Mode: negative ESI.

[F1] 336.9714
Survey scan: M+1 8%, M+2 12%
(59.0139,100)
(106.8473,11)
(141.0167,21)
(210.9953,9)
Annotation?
Likely salt cluster ion: C8H12O8NaK2-. A better scan would help confirm this. Elutes at 8.2 min. CE 77.

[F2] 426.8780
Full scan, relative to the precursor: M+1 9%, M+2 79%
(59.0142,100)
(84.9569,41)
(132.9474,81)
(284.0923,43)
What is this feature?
Ion formula probably C16H6BrCl2O5-. A better scan would help confirm this. Elutes at 8.2 min. CE 77.

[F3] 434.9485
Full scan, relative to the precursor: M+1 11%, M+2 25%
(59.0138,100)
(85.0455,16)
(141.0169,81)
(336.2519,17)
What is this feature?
Likely salt cluster ion: C8H15O12PNaK2-. A better scan would help confirm this. Elutes at 8.2 min. CE 77.

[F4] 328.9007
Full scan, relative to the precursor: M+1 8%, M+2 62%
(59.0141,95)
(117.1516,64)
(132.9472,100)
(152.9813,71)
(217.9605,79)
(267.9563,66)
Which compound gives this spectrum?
Likely inorganic or metal-containing ion. Elutes at 8.2 min. CE 77.

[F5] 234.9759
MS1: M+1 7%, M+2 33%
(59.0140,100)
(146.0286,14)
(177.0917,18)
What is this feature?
Likely inorganic or metal-containing ion. A better scan would help confirm this. Elutes at 8.2 min. CE 77.

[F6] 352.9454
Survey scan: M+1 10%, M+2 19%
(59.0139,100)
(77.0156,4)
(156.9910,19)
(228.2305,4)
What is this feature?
Likely salt cluster ion: C6H12O10PK2-. Elutes at 8.2 min. CE 77.

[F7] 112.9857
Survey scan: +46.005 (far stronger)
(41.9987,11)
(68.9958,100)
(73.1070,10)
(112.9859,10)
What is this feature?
[M-H]- of C2HF3O2; best candidate, uncertain: Trifluoroacetic acid, O=C(O)C(F)(F)F. Likely class: Carboxylic acids and derivatives. Elutes at 8.2 min. CE 77.
Possible structures for C2HF3O2 [M-H]- (probability): 0.53 Trifluoroacetic acid, O=C(O)C(F)(F)F; 0.10 2,2-difluoro-2-hydroxyacetyl fluoride, O=C(F)C(O)(F)F; 0.05 3,3,4-trifluorodioxetane, FC1OOC1(F)F; 0.32 something else
Peaks: 68.9958 = CF3-; 112.9859 = C2F3O2- (precursor)

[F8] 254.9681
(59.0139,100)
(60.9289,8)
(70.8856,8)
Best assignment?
Likely salt cluster ion: C6H9O6K2-. A better scan would help confirm this. The spectrum may be mixed. Elutes at 8.2 min. CE 77.

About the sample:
Organism: Escherichia coli
Instrument: Thermo Orbitrap Exploris 240
Treatment: untreated growth control
Strain: clinical isolate
Material: bacterial cell pellet
Time: 0 h
Dataset: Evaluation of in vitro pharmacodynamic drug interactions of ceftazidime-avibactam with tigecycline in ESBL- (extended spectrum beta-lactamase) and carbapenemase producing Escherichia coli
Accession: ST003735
